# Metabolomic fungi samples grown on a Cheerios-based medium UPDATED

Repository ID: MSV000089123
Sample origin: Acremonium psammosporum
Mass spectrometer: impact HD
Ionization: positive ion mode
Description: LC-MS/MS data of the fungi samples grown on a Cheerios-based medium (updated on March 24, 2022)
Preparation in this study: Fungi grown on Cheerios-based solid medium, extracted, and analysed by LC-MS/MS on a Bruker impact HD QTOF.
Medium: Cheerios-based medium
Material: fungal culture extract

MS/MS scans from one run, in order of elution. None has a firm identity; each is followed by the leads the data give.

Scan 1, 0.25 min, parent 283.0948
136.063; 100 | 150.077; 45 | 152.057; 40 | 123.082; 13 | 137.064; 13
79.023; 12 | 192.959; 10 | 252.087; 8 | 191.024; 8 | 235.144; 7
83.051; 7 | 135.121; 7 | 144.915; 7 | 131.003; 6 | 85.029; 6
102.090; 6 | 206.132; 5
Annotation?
Small ions: 150.077 C5H12NO4+, 136.063 C5H6N5+. Often a marker: 136.063 (protonated adenine); isomers are possible.

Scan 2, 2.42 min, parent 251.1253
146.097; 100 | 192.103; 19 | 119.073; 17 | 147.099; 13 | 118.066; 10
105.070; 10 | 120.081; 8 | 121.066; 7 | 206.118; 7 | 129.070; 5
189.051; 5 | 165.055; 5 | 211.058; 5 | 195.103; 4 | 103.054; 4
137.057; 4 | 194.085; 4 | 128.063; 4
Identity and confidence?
Small ions: 146.097 C10H12N+, 120.081 C8H10N+.

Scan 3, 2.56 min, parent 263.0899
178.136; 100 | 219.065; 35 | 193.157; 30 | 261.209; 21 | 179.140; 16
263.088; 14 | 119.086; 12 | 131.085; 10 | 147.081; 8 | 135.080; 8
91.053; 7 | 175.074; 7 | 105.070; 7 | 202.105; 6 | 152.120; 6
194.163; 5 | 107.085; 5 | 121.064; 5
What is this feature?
Best ion formula, uncertain: C12H16NaO5+. Some main peaks are unassigned, so the spectrum may be mixed.

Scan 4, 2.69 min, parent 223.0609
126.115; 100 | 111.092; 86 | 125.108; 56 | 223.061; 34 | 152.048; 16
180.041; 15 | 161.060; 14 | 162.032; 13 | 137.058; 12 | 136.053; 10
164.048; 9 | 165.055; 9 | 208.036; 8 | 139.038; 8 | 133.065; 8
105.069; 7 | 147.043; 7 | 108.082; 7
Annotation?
Best ion formula, uncertain: C11H11O5+. Some main peaks are unassigned, so the spectrum may be mixed.

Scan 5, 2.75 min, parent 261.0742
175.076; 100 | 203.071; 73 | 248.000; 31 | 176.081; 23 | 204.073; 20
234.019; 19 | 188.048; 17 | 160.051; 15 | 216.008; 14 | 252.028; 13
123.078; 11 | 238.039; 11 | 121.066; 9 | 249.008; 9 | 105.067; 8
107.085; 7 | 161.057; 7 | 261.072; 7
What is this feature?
Likely formula C12H14O5 ([M+Na]+, ion C12H14NaO5+). This ion alone may not settle the call. (p = 0.80).
Peak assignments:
- m/z 261.072 C12H14NaO5+ (precursor)
- m/z 203.071 C12H11O3+ loss of H3NaO2
- m/z 188.048 C11H8O3+•
- m/z 175.076 C11H11O2+ loss of CH3NaO3
- m/z 121.066 C8H9O+
- m/z 107.085 C8H11+

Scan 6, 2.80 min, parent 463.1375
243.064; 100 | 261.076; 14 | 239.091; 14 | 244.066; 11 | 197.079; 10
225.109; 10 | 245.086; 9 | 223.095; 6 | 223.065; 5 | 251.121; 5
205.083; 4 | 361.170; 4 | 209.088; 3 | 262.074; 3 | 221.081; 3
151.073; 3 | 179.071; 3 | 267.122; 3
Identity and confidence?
Best ion formula, uncertain: C24H24NaO8+. (p = 0.67).
Peak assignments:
- m/z 261.076 C14H13O5+
- m/z 243.064 C12H12NaO4+
- m/z 223.095 C10H16NaO4+
- m/z 205.083 C10H14NaO3+
- m/z 197.079 C8H14NaO4+

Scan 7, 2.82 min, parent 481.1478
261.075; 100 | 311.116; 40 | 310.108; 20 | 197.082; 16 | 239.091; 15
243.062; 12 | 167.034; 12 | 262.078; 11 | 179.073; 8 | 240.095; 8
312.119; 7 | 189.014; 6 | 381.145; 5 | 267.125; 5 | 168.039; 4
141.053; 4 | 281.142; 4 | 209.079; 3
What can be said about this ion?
No confident match or formula.

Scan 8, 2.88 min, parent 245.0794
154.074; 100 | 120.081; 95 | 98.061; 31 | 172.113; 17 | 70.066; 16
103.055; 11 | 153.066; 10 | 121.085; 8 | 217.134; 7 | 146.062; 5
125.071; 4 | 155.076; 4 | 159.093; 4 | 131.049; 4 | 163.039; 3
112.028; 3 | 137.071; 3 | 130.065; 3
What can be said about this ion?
Small ions: 153.066 C7H9N2O2+, 98.061 C5H8NO+, 70.066 C4H8N+. Often a marker: 70.066 (proline immonium); isomers are possible.

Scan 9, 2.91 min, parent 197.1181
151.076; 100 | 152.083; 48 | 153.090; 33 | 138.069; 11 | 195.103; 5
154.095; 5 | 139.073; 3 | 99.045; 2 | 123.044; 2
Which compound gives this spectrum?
Best ion formula, uncertain: C11H17O3+. (p = 0.61).
Peak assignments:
- m/z 152.083 C9H12O2+•
- m/z 151.076 C9H11O2+ loss of C2H6O
- m/z 138.069 C8H10O2+•

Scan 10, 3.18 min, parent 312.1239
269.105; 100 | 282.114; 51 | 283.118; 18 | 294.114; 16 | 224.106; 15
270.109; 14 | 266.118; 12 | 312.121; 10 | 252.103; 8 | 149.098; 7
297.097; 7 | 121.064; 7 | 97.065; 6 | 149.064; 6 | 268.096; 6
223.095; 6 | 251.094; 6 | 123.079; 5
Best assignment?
Likely formula C18H17NO4 ([M+H]+, ion C18H18NO4+). (p = 0.76).
Peak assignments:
- m/z 312.121 C18H18NO4+ (precursor)
- m/z 294.114 C18H16NO3+ loss of H2O
- m/z 282.114 C17H16NO3+ loss of CH2O
- m/z 269.105 C16H15NO3+•
- m/z 266.118 C17H16NO2+ loss of CH2O2
- m/z 252.103 C16H14NO2+ loss of C2H4O2
- m/z 121.064 C8H9O+
- m/z 97.065 C6H9O+

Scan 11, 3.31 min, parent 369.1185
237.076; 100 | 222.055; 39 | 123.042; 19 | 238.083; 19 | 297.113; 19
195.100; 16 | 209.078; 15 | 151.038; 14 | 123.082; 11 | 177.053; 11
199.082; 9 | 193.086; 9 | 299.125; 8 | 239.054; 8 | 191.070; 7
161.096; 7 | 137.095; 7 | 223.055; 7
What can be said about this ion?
Likely formula C17H20O9 ([M+H]+, ion C17H21O9+).

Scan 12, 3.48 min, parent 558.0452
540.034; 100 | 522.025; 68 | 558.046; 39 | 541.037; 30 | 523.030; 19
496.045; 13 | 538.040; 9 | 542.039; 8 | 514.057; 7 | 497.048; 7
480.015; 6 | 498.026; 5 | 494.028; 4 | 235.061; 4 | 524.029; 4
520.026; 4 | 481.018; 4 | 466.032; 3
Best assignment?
Neutral losses: H2O to 540.034, 2 H2O to 522.025.

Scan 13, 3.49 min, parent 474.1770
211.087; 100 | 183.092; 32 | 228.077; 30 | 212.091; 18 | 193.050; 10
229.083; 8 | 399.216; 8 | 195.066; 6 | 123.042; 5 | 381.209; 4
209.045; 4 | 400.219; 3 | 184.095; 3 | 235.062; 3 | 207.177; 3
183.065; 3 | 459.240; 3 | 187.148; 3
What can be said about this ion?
Likely formula C25H23N5O5 ([M+H]+, ion C25H24N5O5+). Likely class: Diazanaphthalenes. (p = 0.78).
Structure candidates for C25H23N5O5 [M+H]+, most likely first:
- 19% Fumiquinazoline L, CC1(O)NC(=O)C(CC2(O)c3ccccc3N3C(=O)C4(CC4)NC32)n2c1nc1ccccc1c2=O
- 81% something else
Peak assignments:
- m/z 229.083 C9H13N2O5+
- m/z 228.077 C12H10N3O2+
- m/z 211.087 C13H11N2O+
- m/z 195.066 C10H11O4+
- m/z 193.050 C10H9O4+
- m/z 183.092 C12H11N2+

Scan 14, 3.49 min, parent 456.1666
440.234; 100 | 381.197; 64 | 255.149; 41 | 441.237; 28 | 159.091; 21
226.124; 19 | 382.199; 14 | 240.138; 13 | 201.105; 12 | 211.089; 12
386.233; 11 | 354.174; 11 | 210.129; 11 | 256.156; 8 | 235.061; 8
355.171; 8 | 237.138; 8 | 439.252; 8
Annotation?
Ion formula C25H22N5O4+; adduct and structure open. This scan alone may not settle the call. Some main peaks are unassigned, so the spectrum may be mixed.

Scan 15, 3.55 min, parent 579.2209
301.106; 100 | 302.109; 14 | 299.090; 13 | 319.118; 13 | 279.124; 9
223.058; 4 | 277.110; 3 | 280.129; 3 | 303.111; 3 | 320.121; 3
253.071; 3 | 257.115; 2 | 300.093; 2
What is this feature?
Best ion formula, uncertain: C30H36NaO10+. (p = 0.77).
Peak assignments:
- m/z 319.118 C17H19O6+
- m/z 301.106 C15H18NaO5+
- m/z 299.090 C15H16NaO5+
- m/z 279.124 C15H19O5+

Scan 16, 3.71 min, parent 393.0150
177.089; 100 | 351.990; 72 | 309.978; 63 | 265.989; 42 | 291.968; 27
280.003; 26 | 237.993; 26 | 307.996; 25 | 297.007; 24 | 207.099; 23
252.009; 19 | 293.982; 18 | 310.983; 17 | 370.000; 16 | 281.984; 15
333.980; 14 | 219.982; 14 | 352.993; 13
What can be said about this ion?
Reads as iron adduct ion (FeC15H15NO8+). (p = 0.76)

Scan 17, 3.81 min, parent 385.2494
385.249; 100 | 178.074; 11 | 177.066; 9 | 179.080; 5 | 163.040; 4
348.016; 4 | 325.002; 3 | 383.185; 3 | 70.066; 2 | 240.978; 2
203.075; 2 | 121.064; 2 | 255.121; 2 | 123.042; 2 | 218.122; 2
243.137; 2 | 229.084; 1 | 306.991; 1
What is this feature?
Tentatively CC1CCC2C(C)(C)C(O)CCC2(C)C12Cc1c(O)cc3c(c1O2)C(N)=NC3 or a related isomer (C23H32N2O3, [M+H]+).

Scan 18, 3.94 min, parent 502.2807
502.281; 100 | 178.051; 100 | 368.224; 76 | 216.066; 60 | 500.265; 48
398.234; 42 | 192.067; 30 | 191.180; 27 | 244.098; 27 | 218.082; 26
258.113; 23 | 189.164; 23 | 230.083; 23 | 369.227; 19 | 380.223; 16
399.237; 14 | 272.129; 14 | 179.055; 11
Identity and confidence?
Best ion formula, uncertain: C28H40NO7+. (p = 0.87).
Peak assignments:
- m/z 502.281 C28H40NO7+ (precursor)
- m/z 398.234 C24H32NO4+
- m/z 380.223 C24H30NO3+
- m/z 368.224 C23H30NO3+
- m/z 272.129 C16H18NO3+
- m/z 258.113 C15H16NO3+
- m/z 244.098 C14H14NO3+
- m/z 230.083 C13H12NO3+
- m/z 218.082 C12H12NO3+
- m/z 216.066 C12H10NO3+
- m/z 192.067 C10H10NO3+
- m/z 191.180 C14H23+
- m/z 189.164 C14H21+
- m/z 178.051 C9H8NO3+

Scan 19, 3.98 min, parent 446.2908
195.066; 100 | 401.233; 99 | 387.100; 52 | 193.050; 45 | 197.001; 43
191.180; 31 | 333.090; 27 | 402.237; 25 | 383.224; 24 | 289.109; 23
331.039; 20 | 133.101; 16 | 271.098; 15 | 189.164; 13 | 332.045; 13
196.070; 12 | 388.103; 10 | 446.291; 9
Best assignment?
Neutral losses: C2H7N to 401.233. Small ions: 133.101 C10H13+.

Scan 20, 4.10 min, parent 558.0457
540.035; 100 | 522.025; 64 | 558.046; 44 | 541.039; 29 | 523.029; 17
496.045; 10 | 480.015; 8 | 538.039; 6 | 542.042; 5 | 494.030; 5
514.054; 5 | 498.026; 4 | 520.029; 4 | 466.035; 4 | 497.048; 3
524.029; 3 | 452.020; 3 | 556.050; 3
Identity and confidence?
Neutral losses: H2O to 540.035, 2 H2O to 522.025.

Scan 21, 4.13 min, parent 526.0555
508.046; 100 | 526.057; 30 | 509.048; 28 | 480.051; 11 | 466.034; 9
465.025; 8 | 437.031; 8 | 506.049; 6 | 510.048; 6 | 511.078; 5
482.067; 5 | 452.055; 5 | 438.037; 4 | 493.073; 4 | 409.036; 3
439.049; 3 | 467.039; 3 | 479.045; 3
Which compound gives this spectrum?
Neutral losses: H2O to 508.046, CH2O2 to 480.051.

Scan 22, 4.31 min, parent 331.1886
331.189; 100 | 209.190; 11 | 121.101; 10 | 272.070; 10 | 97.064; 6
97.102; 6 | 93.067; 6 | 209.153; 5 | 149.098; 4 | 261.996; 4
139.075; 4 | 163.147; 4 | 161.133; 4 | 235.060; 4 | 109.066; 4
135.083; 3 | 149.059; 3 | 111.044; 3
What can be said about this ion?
Best ion formula, uncertain: C18H28NaO4+. (p = 0.80).
Peak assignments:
- m/z 331.189 C18H28NaO4+ (precursor)
- m/z 209.190 C14H25O+
- m/z 209.153 C13H21O2+
- m/z 161.133 C12H17+
- m/z 149.059 C7H10NaO2+
- m/z 139.075 C8H11O2+
- m/z 121.101 C9H13+
- m/z 111.044 C6H7O2+
- m/z 109.066 C7H9O+
- m/z 97.102 C7H13+
- m/z 97.064 C6H9O+

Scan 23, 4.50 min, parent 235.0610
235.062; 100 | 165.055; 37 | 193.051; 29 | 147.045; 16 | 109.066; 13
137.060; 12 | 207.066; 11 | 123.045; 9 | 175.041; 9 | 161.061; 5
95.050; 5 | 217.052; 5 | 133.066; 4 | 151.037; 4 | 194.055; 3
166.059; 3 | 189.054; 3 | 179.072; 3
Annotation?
Likely formula C12H10O5 ([M+H]+, ion C12H11O5+). (p = 0.72).
Structure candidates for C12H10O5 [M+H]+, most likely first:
- 10% Phloroglucide, Oc1cc(O)cc(-c2c(O)cc(O)cc2O)c1
- 4% 6-[(3,5-dihydroxyphenyl)methyl]-4-hydroxypyran-2-one, O=c1cc(O)cc(Cc2cc(O)cc(O)c2)o1
- 4% O=C1CCc2c(cc(O)c3c2OC(=O)CC3)O1
- 82% something else
Peak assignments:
- m/z 235.062 C12H11O5+ (precursor)
- m/z 207.066 C11H11O4+ loss of CO
- m/z 193.051 C10H9O4+ loss of C2H2O
- m/z 179.072 C10H11O3+ loss of C2O2
- m/z 165.055 C9H9O3+ loss of C3H2O2
- m/z 161.061 C10H9O2+ loss of C2H2O3
- m/z 147.045 C9H7O2+ loss of C3H4O3
- m/z 137.060 C8H9O2+ loss of C4H2O3
- m/z 133.066 C9H9O+
- m/z 95.050 C6H7O+

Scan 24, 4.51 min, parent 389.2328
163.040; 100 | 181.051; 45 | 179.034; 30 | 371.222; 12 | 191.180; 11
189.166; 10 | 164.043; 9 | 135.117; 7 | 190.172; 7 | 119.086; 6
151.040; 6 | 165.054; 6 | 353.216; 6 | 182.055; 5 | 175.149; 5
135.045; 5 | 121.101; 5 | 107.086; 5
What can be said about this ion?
Tentatively Mer-NF5003E, CC1CCC2C(C)(C)C(O)CCC2(C)C12Cc1c(O)cc(CO)c(C=O)c1O2 or a related isomer (C23H32O5, [M+H]+). (p = 0.59).
Structure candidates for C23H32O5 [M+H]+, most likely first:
- 34% Mer-NF5003E, CC1CCC2C(C)(C)C(O)CCC2(C)C12Cc1c(O)cc(CO)c(C=O)c1O2
- 19% Myrothecisin D, CC1CCC2C(=CCC(O)C2(C)C)C1(C)Cc1c(O)cc(CO)c(C=O)c1O
- 13% CC1CCC2C(C)(C)C(O)CCC2(C)C12Cc1c(cc(CO)c(C=O)c1O)O2
- 34% something else
Peak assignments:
- m/z 371.222 C23H31O4+ loss of H2O
- m/z 191.180 C14H23+
- m/z 181.051 C9H9O4+
- m/z 179.034 C9H7O4+
- m/z 175.149 C13H19+
- m/z 165.054 C9H9O3+
- m/z 163.040 C9H7O3+
- m/z 151.040 C8H7O3+
- m/z 135.117 C10H15+
- m/z 135.045 C8H7O2+
- m/z 121.101 C9H13+
- m/z 119.086 C9H11+
- m/z 107.086 C8H11+

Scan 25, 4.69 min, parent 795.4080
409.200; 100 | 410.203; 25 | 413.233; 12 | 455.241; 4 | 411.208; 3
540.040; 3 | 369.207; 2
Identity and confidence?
Best ion formula, uncertain: C32H70NaO16P2+. (p = 0.89).
Peak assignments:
- m/z 413.233 C25H33O5+
